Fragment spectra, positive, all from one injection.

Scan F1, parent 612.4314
114.0913	100	C6H12NO+
209.1647	15	C12H21N2O+
228.1594	15	C12H22NO3+
242.1750	76	C13H24NO3+
259.2015	16	C13H27N2O3+
355.2591	49	C19H35N2O4+
468.3430	49	C25H46N3O5+ loss of C6H12N2O2
485.3697	18	C25H49N4O5+ loss of C6H9NO2
595.4064	18	C31H55N4O7+ loss of NH3
612.4326	49	precursor
Annotation: Ion C31H58N5O7+, likely [M+H]+ of C31H57N5O7; structure open. (p = 0.86). Elutes at 3.8 min.

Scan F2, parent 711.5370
96.0807	11	C6H10N+
114.0913	33	C6H12NO+
209.1647	18	C12H21N2O+
227.1753	10	C12H23N2O2+
228.1593	6	C12H22NO3+
242.1749	14	C13H24NO3+
322.2487	11	C18H32N3O2+
485.3694	6	C25H49N4O5+
598.4532	10	C31H60N5O6+ loss of C6H11NO
711.5374	100	precursor
Annotation: Ion C37H71N6O7+, likely [M+H]+ of C37H70N6O7; structure open. (p = 0.77). Elutes at 3.6 min.
Candidates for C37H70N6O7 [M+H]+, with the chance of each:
  17% COC(=O)CCCCCNC(=O)CCCCCNC(=O)CCCCCNC(=O)CCCCCNC(=O)CCCCCNC(=O)CCCCCN (in silico)
  83% something else

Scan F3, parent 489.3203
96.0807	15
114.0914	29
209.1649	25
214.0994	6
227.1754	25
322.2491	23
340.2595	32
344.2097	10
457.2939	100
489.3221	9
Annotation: Precursor loses CH4O to 457.2939. Small ions: 114.0914 C6H12NO+, 96.0807 C6H10N+. No confident formula. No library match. Elutes at 3.7 min.

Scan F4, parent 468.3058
114.0913	80	C6H12NO+
129.0909	13	C7H13O2+
146.1174	16	C7H16NO2+
182.1174	68	C10H16NO2+
210.1124	100	C11H16NO3+
228.1594	12	C12H22NO3+
241.1909	15	C13H25N2O2+
242.1749	42	C13H24NO3+
259.2015	21	C13H27N2O3+
468.3068	55	precursor
Annotation: Ion C24H42N3O6+, likely [M+H]+ of C24H41N3O6; structure open. (p = 0.80). Elutes at 3.9 min.
Candidates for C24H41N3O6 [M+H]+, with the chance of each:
  14% COC(=O)CCCCCNC(=O)CCCCCNC(=O)CCCCCN1C(=O)CC(C)C1=O (in silico)
  86% something else

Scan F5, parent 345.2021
96.0807	13	C6H10N+
114.0913	100	C6H12NO+
129.0909	4
140.0706	3
146.1175	10	C7H16NO2+ loss of C9H13NO4
168.0655	5	C8H10NO3+ loss of C8H19NO3
Annotation: Ion C16H29N2O6+, likely [M+H]+ of C16H28N2O6; structure open. (p = 0.76). Elutes at 3.9 min.
Candidates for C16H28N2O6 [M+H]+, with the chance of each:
  17% COC(=O)CCCCCNC(=O)C(=O)NCCCCCC(=O)OC (in silico)
  83% something else

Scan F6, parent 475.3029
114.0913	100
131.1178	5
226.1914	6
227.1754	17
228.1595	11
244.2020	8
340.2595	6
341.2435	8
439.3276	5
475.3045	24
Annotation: Tentative formulas, best first: C24H39N6O4+ 0.56. Top candidate: [M+H]+ of C24H38N6O4. Under C24H39N6O4+: fragments: 340.2595 C18H34N3O3+, 244.2020 C12H26N3O2+, 228.1595 C12H22NO3+, 227.1754 C12H23N2O2+, 226.1914 C12H24N3O+, 131.1178 C6H15N2O+, 114.0913 C6H12NO+. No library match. Elutes at 3.8 min.

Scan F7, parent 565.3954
114.0914	83	C6H12NO+
152.1070	72	C9H14NO+
176.1070	28	C11H14NO+
194.1176	92	C11H16NO2+
228.1596	24	C12H22NO3+
242.1751	67	C13H24NO3+
259.2018	20	C13H27N2O3+
354.2753	23	C19H36N3O3+
355.2593	36	C19H35N2O4+
565.3961	100	precursor
Annotation: Ion formula probably C30H53N4O6+. (p = 0.75). Elutes at 3.9 min.

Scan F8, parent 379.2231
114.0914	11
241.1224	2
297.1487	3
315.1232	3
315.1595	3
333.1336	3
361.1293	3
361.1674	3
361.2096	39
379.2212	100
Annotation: Small ions: 114.0914 C6H12NO+. No confident formula. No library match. Elutes at 3.7 min.

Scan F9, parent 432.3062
114.0913	100	C6H12NO+
115.0946	9
132.1018	4
210.1125	5	C11H16NO3+
227.1753	4	C12H23N2O2+
228.1595	50	C12H22NO3+
245.1859	3
355.2227	12	C18H31N2O5+ loss of C3H11NO
369.2384	4
387.2489	26	C19H35N2O6+ loss of C2H7N
Annotation: Ion formula probably C21H42N3O6+. (p = 0.55). Elutes at 3.7 min.

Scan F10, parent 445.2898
95.0491	13	C6H7O+
96.0807	19	C6H10N+
114.0913	100	C6H12NO+
129.0910	11	C7H13O2+
146.1175	17	C7H16NO2+
208.1332	65	C12H18NO2+
242.1749	24	C13H24NO3+
259.2016	14	C13H27N2O3+ loss of C9H14O4
353.2434	90	C19H33N2O4+ loss of C3H8O3
445.2902	24	precursor
Annotation: Ion formula probably C22H41N2O7+. (p = 0.75). Elutes at 3.7 min.

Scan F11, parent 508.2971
114.0913	4	C6H12NO+
170.1541	1
394.2676	27	C19H37N3NaO4+ loss of C5H6O3
404.2529	2
422.2625	12	C20H37N3NaO5+ loss of C4H6O2
490.2904	2	C24H41N3NaO6+ loss of H2O
508.2993	100	precursor
Annotation: Ion C24H43N3NaO7+, likely [M+Na]+ of C24H43N3O7; structure open. Another ion of the same compound would help confirm this. (p = 0.76). Elutes at 3.8 min.

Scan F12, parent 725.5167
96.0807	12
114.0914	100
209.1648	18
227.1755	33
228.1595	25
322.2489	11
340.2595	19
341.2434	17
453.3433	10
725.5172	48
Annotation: Small ions: 114.0914 C6H12NO+, 96.0807 C6H10N+. No confident formula. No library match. Elutes at 3.7 min.

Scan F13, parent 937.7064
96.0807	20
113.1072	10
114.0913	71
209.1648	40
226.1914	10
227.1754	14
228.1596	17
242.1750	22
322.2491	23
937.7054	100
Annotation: Small ions: 114.0913 C6H12NO+, 113.1072 C6H13N2+, 96.0807 C6H10N+. No confident formula. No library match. Elutes at 3.8 min.

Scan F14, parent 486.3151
86.0601	12	C4H8NO+
96.0807	11	C6H10N+
101.0597	19	C5H9O2+
114.0913	100	C6H12NO+
214.1437	38	C11H20NO3+
228.1594	21	C12H22NO3+
327.2278	37	C17H31N2O4+ loss of C7H13NO3
341.2431	11	C18H33N2O4+ loss of C6H11NO3
454.2906	17	C23H40N3O6+ loss of CH4O
486.3105	19
Annotation: [M+H]+ of C24H43N3O7; a weak lead is O=C(O)CCCCCNC(=O)CCCCCNC(=O)CCCCCNC(=O)CCCCC(=O)O or something close to it. (p = 0.52). Elutes at 3.9 min.
Candidates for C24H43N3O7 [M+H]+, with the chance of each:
  16% O=C(O)CCCCCNC(=O)CCCCCNC(=O)CCCCCNC(=O)CCCCC(=O)O
  84% something else

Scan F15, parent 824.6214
96.0807	17	C6H10N+
114.0913	56	C6H12NO+
209.1648	31	C12H21N2O+
226.1916	8	C12H24N3O+
227.1754	13	C12H23N2O2+
228.1596	12	C12H22NO3+
242.1750	20	C13H24NO3+
322.2489	17	C18H32N3O2+
711.5380	8	C37H71N6O7+ loss of C6H11NO
824.6217	100	precursor
Annotation: Ion formula probably C43H82N7O8+. (p = 0.55). Elutes at 3.7 min.
Candidates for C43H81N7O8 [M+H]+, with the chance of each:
  10% COC(=O)CCCCCNC(=O)CCCCCNC(=O)CCCCCNC(=O)CCCCCNC(=O)CCCCCNC(=O)CCCCCNC(=O)CCCCCN (in silico)
  90% something else

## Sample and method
Source given for the study: environmental samples
MS platform: Q Exactive
Study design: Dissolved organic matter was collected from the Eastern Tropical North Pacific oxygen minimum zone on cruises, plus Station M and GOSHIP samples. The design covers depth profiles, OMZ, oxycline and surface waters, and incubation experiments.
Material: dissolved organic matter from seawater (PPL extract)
Extract: solid phase extraction (PPL), methanol
Method: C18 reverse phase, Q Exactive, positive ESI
Dataset: Lab ETNP 2017 and 2018
